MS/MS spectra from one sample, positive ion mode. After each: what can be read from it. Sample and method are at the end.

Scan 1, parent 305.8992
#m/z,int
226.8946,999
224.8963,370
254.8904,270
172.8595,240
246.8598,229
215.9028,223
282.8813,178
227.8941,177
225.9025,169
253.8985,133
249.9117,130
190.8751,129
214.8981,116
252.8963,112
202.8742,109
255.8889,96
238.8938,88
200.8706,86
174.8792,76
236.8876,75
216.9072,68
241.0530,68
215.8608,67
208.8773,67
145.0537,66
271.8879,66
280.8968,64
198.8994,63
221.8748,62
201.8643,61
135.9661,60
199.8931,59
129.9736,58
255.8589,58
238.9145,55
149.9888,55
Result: Reads as inorganic or metal-containing ion. Retention 12.5 min.

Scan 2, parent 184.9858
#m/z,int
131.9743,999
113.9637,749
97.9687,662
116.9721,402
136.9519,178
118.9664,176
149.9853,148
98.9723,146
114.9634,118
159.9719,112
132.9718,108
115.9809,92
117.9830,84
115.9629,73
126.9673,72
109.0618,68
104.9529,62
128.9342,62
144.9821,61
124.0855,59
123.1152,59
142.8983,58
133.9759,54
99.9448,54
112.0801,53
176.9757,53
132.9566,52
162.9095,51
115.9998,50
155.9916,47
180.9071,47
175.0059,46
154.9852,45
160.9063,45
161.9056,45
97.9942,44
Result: Reads as inorganic or metal-containing ion. Retention 13.0 min.

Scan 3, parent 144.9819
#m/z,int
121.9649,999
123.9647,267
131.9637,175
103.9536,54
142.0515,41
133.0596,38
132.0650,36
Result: Reads as inorganic or metal-containing ion. Retention 12.2 min.

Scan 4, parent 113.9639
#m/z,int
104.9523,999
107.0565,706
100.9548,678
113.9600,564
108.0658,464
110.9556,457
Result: Reads as inorganic or metal-containing ion. This scan alone may not settle the call. Retention 12.4 min.

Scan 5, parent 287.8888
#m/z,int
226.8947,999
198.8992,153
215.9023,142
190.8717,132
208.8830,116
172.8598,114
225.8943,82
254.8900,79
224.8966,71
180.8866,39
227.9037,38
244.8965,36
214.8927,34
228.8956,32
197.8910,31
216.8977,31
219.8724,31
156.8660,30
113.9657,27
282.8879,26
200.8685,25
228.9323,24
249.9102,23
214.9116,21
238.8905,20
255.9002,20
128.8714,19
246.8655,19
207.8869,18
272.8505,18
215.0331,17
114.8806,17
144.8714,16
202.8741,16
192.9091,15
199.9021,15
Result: Reads as inorganic or metal-containing ion. Retention 12.5 min.

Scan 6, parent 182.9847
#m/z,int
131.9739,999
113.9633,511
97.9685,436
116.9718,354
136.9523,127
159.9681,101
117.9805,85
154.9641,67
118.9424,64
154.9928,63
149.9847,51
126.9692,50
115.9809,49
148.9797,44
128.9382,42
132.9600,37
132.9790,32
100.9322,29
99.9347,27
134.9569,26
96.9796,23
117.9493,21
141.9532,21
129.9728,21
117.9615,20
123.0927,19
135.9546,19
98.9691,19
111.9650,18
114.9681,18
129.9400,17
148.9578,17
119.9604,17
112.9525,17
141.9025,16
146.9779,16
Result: Reads as inorganic or metal-containing ion. Retention 12.5 min.

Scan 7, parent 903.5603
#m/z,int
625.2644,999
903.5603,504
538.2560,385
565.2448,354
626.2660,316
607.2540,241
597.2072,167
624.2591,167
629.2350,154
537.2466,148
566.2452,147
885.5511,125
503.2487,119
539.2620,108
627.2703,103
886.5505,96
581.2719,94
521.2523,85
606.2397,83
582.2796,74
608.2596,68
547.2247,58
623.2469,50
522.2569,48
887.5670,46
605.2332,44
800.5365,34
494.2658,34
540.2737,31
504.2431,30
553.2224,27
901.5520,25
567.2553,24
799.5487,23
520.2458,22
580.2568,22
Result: Best ion formula, uncertain: C55H75N4O7+. This ion alone may not settle the call. Retention 12.1 min.
Peak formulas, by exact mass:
  903.5603: C55H75N4O7+ precursor
  885.5511: C55H73N4O6+
  625.2644: C35H37N4O7+
  624.2591: C35H36N4O7+•
  623.2469: C35H35N4O7+
  607.2540: C35H35N4O6+
  565.2448: C33H33N4O5+
  547.2247: C34H31N2O5+
  522.2569: C29H36N3O6+
  503.2487: C25H35N4O7+

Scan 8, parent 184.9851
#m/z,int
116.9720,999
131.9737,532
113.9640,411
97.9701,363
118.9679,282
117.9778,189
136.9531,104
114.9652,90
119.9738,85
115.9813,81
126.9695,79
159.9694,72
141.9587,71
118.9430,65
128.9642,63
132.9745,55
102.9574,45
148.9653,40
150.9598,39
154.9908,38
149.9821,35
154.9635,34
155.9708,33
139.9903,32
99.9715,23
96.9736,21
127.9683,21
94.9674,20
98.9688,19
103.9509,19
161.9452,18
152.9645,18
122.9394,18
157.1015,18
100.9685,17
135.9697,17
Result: Reads as inorganic or metal-containing ion. Retention 12.5 min.

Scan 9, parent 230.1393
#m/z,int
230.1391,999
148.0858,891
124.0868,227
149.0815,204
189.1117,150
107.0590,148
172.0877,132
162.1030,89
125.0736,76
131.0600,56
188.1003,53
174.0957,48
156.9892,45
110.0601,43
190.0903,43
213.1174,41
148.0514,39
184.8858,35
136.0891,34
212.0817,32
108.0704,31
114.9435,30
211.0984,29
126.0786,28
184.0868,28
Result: The ion is C12H16N5+. This scan alone may not settle the call. Retention 12.3 min.

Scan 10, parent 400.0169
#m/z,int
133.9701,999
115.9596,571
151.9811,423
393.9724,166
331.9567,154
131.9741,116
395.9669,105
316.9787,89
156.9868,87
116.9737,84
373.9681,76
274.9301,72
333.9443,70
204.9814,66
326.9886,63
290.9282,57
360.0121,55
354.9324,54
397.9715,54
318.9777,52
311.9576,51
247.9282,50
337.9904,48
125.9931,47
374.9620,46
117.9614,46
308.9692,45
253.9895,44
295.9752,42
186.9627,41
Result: Reads as inorganic or metal-containing ion. Retention 12.8 min.

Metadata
Sample origin: Atta texana
Instrument: maXis
Study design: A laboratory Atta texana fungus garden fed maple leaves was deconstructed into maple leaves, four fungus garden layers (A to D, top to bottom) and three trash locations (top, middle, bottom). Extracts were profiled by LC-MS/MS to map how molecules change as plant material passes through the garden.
This injection: method: C18 reversed phase LC, maXis Q-TOF, ESI positive; setting: fungus garden layer B; material: fungus garden; extract: dichloromethane-methanol (2:1)
Project: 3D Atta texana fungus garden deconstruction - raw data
